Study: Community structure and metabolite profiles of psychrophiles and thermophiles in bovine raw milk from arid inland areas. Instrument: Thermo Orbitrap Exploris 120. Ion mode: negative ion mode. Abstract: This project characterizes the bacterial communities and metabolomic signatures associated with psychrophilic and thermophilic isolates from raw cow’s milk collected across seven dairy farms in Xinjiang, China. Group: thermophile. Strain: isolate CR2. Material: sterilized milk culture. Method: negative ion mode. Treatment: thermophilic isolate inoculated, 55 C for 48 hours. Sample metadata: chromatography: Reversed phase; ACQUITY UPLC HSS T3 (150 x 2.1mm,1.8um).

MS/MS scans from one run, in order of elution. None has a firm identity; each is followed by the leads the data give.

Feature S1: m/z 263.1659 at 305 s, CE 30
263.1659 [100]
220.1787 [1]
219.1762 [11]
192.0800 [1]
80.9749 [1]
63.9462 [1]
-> Ion C16H23O3-, likely [M-H]- of C16H24O3; structure open.
Fragment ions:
219.1762 C15H23O- (loss of CO2)
263.1659 C16H23O3- (precursor)
Structure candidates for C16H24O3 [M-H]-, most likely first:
0.12 2-(3,5-ditert-butyl-4-hydroxyphenyl)acetic acid, CC(C)(C)c1cc(CC(=O)O)cc(C(C)(C)C)c1O
0.07 2-hydroxy-6-nonylbenzoic acid, CCCCCCCCCc1cccc(O)c1C(=O)O
0.05 (3-hexyl-2-propylphenyl) hydrogen carbonate, CCCCCCc1cccc(OC(=O)O)c1CCC
0.04 (3-butyl-2-pentylphenyl) hydrogen carbonate, CCCCCc1c(CCCC)cccc1OC(=O)O
0.72 other

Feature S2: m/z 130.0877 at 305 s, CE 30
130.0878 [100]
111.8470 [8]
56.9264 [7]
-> The ion is C6H12NO2-. This scan alone may not settle the call.

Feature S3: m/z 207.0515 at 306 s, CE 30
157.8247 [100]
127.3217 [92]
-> The ion is C7H11O7-. This scan alone may not settle the call. Much of the strong signal is not assigned to this ion.

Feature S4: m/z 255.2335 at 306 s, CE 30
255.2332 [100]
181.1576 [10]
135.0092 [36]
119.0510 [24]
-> Ion formula probably C16H31O2-. The spectrum may be mixed.

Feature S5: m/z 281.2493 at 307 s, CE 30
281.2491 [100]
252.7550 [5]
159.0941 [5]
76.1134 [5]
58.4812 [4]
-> The ion is C18H33O2-. This scan alone may not settle the call.

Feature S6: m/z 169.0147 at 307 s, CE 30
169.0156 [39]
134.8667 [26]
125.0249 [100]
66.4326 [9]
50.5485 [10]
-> [M-H]- of C7H6O5; best candidate, uncertain: Gallic acid, O=C(O)c1cc(O)c(O)c(O)c1.
Fragment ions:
125.0249 C6H5O3- (loss of CO2)
169.0156 C7H5O5- (precursor)
Structure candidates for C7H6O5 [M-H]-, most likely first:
0.52 Gallic acid, O=C(O)c1cc(O)c(O)c(O)c1
0.08 Phloroglucinol carboxylic acid, O=C(O)c1c(O)cc(O)cc1O
0.40 other

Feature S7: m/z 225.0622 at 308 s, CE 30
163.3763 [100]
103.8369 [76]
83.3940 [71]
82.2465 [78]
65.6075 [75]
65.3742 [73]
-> The ion is C7H13O8-. This scan alone may not settle the call. Much of the strong signal is not assigned to this ion.

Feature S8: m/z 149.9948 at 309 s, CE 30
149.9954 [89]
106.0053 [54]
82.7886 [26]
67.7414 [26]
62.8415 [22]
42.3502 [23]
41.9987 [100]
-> Ion C5N3O3-, likely [M-H]- of C5HN3O3; structure open.
